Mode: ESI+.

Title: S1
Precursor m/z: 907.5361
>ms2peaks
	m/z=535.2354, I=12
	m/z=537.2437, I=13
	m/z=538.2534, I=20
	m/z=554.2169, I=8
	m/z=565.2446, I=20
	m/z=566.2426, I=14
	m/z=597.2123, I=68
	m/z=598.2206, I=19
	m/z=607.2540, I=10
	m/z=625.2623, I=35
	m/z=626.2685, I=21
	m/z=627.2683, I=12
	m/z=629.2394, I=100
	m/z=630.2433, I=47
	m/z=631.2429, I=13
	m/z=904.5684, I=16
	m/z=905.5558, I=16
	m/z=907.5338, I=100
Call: Tentative composition C55H72N4NaO6+. A better scan would help confirm this. Observed at 724 s.
Fragment ions: 537.2437 = C38H33O3+ | 538.2534 = C32H37NNaO5+ | 597.2123 = C34H30N4NaO5+ | 626.2685 = C41H38O6+• | 907.5338 = C55H72N4NaO6+ precursor

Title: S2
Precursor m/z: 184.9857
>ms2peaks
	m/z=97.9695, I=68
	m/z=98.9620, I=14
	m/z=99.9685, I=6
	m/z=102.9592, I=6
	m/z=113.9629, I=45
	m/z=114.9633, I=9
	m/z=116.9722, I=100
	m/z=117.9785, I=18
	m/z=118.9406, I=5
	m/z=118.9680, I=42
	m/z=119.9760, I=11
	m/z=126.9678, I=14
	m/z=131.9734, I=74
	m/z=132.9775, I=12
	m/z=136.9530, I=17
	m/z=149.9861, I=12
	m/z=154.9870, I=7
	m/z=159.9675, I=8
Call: Likely inorganic or metal-containing ion. Observed at 749 s.

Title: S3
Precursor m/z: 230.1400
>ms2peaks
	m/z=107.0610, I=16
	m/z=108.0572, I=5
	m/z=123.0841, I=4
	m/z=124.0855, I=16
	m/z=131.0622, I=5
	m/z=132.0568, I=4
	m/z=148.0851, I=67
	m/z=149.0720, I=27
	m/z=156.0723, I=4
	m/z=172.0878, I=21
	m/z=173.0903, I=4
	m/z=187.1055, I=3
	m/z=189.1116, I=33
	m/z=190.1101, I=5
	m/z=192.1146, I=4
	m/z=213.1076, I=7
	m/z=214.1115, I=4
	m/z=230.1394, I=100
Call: The ion is C12H16N5+. A better scan would help confirm this. Observed at 736 s.

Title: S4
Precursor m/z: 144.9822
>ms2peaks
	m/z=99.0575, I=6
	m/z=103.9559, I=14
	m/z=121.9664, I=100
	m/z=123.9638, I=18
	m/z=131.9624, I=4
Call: Likely inorganic or metal-containing ion. Observed at 733 s.

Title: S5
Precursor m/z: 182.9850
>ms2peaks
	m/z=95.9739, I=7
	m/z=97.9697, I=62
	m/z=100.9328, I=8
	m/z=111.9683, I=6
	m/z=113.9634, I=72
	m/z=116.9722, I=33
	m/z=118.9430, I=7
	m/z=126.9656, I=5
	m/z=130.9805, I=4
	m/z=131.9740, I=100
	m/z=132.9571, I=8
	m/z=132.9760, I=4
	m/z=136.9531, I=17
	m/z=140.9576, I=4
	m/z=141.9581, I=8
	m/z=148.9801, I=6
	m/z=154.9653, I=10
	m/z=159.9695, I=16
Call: Likely inorganic or metal-containing ion. Observed at 754 s.

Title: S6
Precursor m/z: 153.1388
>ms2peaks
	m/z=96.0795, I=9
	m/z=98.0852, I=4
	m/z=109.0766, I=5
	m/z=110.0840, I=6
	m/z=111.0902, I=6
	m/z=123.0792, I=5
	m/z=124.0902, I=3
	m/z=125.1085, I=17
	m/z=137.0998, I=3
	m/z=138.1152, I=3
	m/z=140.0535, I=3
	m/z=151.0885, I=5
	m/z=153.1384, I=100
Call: The ion is C9H17N2+. A better scan would help confirm this. Observed at 734 s.

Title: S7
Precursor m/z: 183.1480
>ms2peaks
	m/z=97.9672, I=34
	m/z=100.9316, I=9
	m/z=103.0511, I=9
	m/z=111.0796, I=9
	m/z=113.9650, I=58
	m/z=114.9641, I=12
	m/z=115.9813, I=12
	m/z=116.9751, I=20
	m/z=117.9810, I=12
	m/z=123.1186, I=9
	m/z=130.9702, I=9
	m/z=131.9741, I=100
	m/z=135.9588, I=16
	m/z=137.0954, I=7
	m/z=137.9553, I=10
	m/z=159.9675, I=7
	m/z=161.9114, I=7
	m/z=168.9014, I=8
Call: Likely inorganic or metal-containing ion. Observed at 789 s.

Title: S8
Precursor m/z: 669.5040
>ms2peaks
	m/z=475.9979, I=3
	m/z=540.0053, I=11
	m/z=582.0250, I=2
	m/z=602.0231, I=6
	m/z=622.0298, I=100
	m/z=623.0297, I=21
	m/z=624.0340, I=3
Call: Likely siloxane background ion. A better scan would help confirm this. Observed at 768 s.

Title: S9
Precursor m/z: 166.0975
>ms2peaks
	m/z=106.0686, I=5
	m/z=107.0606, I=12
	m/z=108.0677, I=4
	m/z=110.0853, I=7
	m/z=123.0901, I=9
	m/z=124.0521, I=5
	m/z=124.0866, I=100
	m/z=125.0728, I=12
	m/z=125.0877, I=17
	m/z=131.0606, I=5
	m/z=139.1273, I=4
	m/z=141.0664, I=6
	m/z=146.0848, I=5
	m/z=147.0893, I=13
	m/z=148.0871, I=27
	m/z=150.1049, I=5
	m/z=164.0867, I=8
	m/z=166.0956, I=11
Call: Tentative composition C8H12N3O+. Observed at 733 s.
Fragment ions: 107.0606 = C6H7N2+ | 124.0866 = C6H10N3+ | 131.0606 = C8H7N2+ | 148.0871 = C8H10N3+ | 166.0956 = C8H12N3O+ precursor
Structure candidates for C8H11N3O [M+H]+, most likely first: N-(4,6-dimethylpyrimidin-2-yl)acetamide, CC(=O)Nc1nc(C)cc(C)n1 0.19 | not listed 0.81

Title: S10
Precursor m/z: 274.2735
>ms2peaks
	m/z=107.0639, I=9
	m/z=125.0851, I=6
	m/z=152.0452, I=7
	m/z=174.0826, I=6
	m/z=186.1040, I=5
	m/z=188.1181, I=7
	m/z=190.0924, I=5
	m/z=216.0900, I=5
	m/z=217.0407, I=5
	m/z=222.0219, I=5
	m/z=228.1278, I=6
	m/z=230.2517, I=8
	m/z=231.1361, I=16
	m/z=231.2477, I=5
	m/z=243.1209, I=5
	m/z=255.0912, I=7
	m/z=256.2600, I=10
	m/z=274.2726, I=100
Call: Tentative composition C16H36NO2+. Observed at 738 s.

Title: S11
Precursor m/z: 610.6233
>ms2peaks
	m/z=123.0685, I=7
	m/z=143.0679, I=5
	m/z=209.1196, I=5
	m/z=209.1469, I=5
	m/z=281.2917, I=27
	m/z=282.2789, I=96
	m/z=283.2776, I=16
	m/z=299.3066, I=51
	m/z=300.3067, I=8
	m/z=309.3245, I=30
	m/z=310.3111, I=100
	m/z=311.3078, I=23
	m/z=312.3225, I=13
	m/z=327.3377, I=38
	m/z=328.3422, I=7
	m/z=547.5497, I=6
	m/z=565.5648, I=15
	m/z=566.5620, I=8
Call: Neutral losses: C2H7N to 565.5648. Ranked ion formulas (unconfirmed): C38H80N3O2+ (score 0.43, explains 53%). Observed at 685 s.

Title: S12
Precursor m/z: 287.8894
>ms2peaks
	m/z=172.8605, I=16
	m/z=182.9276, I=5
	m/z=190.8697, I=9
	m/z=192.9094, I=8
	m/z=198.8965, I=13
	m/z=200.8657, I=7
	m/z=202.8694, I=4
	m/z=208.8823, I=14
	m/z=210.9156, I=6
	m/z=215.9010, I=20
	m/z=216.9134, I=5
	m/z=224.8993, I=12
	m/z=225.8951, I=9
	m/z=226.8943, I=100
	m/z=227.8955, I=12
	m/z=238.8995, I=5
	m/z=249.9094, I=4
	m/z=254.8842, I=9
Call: Likely inorganic or metal-containing ion. Observed at 757 s.

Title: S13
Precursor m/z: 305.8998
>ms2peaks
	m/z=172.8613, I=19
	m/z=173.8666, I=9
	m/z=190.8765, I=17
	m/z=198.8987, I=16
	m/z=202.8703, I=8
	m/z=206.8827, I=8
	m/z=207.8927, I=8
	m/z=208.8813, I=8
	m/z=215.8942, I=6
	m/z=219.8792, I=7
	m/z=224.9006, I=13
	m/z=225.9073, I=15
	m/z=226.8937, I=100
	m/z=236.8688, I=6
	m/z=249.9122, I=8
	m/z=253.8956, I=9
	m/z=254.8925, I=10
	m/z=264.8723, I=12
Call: Likely inorganic or metal-containing ion. Observed at 752 s.

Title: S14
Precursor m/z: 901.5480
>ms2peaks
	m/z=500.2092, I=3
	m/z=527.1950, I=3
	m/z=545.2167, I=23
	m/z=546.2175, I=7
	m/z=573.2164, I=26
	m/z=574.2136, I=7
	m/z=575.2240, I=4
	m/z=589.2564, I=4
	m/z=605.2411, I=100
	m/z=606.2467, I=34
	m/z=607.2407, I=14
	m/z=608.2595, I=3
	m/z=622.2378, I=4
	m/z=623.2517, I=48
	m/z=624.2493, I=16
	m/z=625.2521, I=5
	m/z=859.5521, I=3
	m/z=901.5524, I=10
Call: Tentatively C=Cc1c(C)c2cc3nc(c4c5[nH]c(cc6nc(cc1[nH]2)C(C=O)=C6CC)c(C)c5C(=O)C4(O)C(=O)OC)C(CCC(=O)OCC=C(C)CCCC(C)CCCC(C)CCCC(C)C)C3C or a related isomer (C55H72N4O7, [M+H]+). Observed at 706 s.
Fragment ions: 545.2167 = C33H29N4O4+ | 573.2164 = C36H31NO6+• | 605.2411 = C35H33N4O6+ | 607.2407 = C36H35N2O7+ | 623.2517 = C35H35N4O7+ | 901.5524 = C55H73N4O7+ precursor
Structure candidates for C55H72N4O7 [M+H]+, most likely first: C=Cc1c(C)c2cc3nc(c4c5[nH]c(cc6nc(cc1[nH]2)C(C=O)=C6CC)c(C)c5C(=O)C4(O)C(=O)OC)C(CCC(=O)OCC=C(C)CCCC(C)CCCC(C)CCCC(C)C)C3C 0.51 | not listed 0.49

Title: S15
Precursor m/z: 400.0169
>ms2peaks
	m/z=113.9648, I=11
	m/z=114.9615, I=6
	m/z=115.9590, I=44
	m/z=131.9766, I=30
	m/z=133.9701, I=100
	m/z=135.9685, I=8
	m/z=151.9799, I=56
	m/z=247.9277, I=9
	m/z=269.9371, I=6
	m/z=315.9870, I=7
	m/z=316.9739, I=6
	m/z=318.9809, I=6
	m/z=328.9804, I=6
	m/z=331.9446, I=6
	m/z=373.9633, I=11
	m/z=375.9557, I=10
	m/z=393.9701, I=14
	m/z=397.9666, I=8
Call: Likely inorganic or metal-containing ion. Observed at 772 s.

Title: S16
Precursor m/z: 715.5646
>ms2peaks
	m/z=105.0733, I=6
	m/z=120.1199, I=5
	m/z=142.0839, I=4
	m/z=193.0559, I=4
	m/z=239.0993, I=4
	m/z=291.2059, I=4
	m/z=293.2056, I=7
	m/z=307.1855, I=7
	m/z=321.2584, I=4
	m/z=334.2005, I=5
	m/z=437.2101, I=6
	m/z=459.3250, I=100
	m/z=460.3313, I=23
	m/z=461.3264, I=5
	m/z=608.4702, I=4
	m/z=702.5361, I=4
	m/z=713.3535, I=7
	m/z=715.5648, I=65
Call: Tentative composition C46H76NaO4+. Another ion of the same compound would help confirm this. Observed at 717 s.
Fragment ions: 321.2584 = C24H33+ | 459.3250 = C30H44NaO2+ | 715.5648 = C46H76NaO4+ precursor

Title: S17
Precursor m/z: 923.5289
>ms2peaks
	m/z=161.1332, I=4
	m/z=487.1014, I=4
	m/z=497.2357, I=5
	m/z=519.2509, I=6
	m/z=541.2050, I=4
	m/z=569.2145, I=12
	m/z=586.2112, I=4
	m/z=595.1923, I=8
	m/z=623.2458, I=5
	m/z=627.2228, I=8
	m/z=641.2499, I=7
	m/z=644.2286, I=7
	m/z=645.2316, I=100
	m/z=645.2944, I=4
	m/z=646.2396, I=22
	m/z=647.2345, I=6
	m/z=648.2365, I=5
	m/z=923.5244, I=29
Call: C55H72N4NaO7+; most likely C55H72N4O7 as [M+Na]+. No structure assigned. Class: Tetrapyrroles and derivatives. Observed at 704 s.
Fragment ions: 161.1332 = C12H17+ | 569.2145 = C33H30N4NaO4+ | 595.1923 = C34H28N4NaO5+ | 623.2458 = C33H36N4NaO7+ | 627.2228 = C35H32N4NaO6+ | 923.5244 = C55H72N4NaO7+ precursor

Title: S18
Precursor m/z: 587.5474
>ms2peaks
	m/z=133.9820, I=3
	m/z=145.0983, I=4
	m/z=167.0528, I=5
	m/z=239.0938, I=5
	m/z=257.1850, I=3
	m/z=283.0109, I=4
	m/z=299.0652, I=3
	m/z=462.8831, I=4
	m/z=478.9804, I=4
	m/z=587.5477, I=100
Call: The ion is C36H72N2NaO2+. Another ion of the same compound would help confirm this. Observed at 684 s.

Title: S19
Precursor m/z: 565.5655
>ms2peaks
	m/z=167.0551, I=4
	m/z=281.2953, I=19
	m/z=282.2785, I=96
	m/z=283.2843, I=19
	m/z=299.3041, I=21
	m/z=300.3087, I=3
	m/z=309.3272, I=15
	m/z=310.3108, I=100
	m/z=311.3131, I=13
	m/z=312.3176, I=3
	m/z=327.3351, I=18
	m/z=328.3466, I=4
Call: Likely N-[2-(hexadecanoylamino)ethyl]octadecanamide, CCCCCCCCCCCCCCCCCC(=O)NCCNC(=O)CCCCCCCCCCCCCCC or a close isomer (C36H72N2O2, [M+H]+). Class: Fatty Acyls. Observed at 687 s.
Fragment ions: 281.2953 = C18H37N2+ | 282.2785 = C18H36NO+ | 299.3041 = C18H39N2O+ | 309.3272 = C20H41N2+ | 310.3108 = C20H40NO+ | 327.3351 = C20H43N2O+
Structure candidates for C36H72N2O2 [M+H]+, most likely first: N-[2-(hexadecanoylamino)ethyl]octadecanamide, CCCCCCCCCCCCCCCCCC(=O)NCCNC(=O)CCCCCCCCCCCCCCC 0.73 | not listed 0.27

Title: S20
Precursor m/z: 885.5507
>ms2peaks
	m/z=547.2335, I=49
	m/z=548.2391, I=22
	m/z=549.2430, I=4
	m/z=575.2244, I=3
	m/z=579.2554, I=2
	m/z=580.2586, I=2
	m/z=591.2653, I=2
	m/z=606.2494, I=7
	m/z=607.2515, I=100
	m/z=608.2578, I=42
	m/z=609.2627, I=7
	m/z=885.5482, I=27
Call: C55H73N4O6+; most likely C55H72N4O6 as [M+H]+. No structure assigned. Class: Tetrapyrroles and derivatives. Observed at 722 s.
Fragment ions: 547.2335 = C33H31N4O4+ | 607.2515 = C35H35N4O6+ | 885.5482 = C55H73N4O6+ precursor
Structure candidates for C55H72N4O6 [M+H]+, most likely first: C=CC1=C(C)C2=NC1=CC1=NC(=C(CC)C1=CO)C=c1[nH]c3c(c1C)C(=O)C(C(=O)OC)C=3C1=NC(=C2)C(C)C1CCC(=O)OCC=C(C)CCCC(C)CCCC(C)CCCC(C)C 0.30 | C=CC1=C(C)C2=NC1=CC1=NC(=CC3=NC4=C(C5=NC(=C2)C(C)C5CCC(=O)OCC=C(C)CCCC(C)CCCC(C)CCCC(C)C)C(O)(C(=O)OC)C(=O)C4=C3C)C(CC)=C1C 0.07 | C=CC1=C2C=C3N=C(C=c4[nH]c5c(c4C)C(=O)C(C(=O)OC)C=5C4=NC(=CC(=N2)C1=CO)C(C)C4CCC(=O)OCC=C(C)CCCC(C)CCCC(C)CCCC(C)C)C(CC)=C3C 0.04 | not listed 0.59

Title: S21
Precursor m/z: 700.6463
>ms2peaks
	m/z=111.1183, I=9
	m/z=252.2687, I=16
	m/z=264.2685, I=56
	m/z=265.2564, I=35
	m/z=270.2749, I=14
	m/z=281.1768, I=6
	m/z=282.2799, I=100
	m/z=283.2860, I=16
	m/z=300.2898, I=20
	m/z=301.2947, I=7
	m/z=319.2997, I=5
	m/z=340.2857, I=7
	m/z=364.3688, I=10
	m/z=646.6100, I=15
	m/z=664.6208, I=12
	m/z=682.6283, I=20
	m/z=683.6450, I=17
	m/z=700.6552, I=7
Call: C42H86NO6+; most likely C42H85NO6 as [M+H]+. No structure assigned. A better scan would help confirm this. Observed at 692 s.
Fragment ions: 252.2687 = C17H34N+ | 264.2685 = C18H34N+ | 282.2799 = C18H36NO+ | 300.2898 = C18H38NO2+ | 319.2997 = C22H39O+ | 340.2857 = C20H38NO3+ | 646.6100 = C42H80NO3+ | 664.6208 = C42H82NO4+

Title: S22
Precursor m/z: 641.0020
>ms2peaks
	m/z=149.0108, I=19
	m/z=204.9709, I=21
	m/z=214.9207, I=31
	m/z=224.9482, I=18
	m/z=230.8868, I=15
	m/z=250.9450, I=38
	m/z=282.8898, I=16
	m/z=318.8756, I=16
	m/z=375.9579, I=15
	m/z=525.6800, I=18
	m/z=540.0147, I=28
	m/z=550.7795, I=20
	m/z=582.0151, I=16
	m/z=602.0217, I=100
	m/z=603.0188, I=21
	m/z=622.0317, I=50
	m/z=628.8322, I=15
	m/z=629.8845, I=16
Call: Likely inorganic or metal-containing ion. Observed at 764 s.

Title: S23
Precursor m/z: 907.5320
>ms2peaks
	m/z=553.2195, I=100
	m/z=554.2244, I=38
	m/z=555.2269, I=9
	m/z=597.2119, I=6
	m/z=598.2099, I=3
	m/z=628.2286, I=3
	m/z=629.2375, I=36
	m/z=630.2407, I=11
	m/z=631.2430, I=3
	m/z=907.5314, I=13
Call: Tentative composition C55H72N4NaO6+. Observed at 684 s.
Fragment ions: 553.2195 = C33H30N4NaO3+ | 597.2119 = C34H30N4NaO5+ | 907.5314 = C55H72N4NaO6+ precursor
Structure candidates for C55H72N4O6 [M+Na]+, most likely first: Pheophytin-b, C=Cc1c(C)c2cc3nc(c4c5[nH]c(cc6nc(cc1[nH]2)C(C=O)=C6CC)c(C)c5C(=O)C4C(=O)OC)C(CCC(=O)OCC=C(C)CCCC(C)CCCC(C)CCCC(C)C)C3C 0.13 | not listed 0.87

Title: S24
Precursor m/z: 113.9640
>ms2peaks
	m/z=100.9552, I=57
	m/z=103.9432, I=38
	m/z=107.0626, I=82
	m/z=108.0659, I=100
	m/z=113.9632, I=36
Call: Likely inorganic or metal-containing ion. A better scan would help confirm this. Observed at 748 s.

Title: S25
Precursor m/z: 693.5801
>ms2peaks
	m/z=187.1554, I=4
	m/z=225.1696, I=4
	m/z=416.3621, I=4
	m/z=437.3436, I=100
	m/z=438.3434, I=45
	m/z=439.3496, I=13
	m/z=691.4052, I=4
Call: Tentative composition C46H77O4+. A better scan would help confirm this. Observed at 716 s.

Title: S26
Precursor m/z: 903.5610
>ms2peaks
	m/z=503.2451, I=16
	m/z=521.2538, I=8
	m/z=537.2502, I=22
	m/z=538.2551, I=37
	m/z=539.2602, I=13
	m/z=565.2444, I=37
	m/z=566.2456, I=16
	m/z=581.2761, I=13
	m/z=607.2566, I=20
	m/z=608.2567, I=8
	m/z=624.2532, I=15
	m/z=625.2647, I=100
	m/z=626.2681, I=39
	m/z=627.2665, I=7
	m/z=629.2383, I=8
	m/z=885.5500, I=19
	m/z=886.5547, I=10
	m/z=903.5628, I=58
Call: C55H75N4O7+; most likely C55H74N4O7 as [M+H]+. No structure assigned. Class: Tetrapyrroles and derivatives. A better scan would help confirm this. Observed at 727 s.
Fragment ions: 537.2502 = C32H33N4O4+ | 538.2551 = C29H36N3O7+ | 565.2444 = C33H33N4O5+ | 581.2761 = C34H37N4O5+ | 607.2566 = C35H35N4O6+ | 625.2647 = C35H37N4O7+ | 885.5500 = C55H73N4O6+ | 903.5628 = C55H75N4O7+ precursor
Structure candidates for C55H74N4O7 [M+H]+, most likely first: C=Cc1c(C)c2cc3nc(c4c5nc(cc6[nH]c(cc1[nH]2)c(C)c6CC)C(C)=C5C(=O)OC4(O)C(=O)OC)C(CCC(=O)OCC=C(C)CCCC(C)CCCC(C)CCCC(C)C)C3C 0.38 | not listed 0.62

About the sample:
Species: Atta texana
Acquired on: maXis
Run details: setting: fungus garden layer C; extract: dichloromethane-methanol (2:1); material: fungus garden; method: C18 reversed phase LC, maXis Q-TOF, ESI positive
Title: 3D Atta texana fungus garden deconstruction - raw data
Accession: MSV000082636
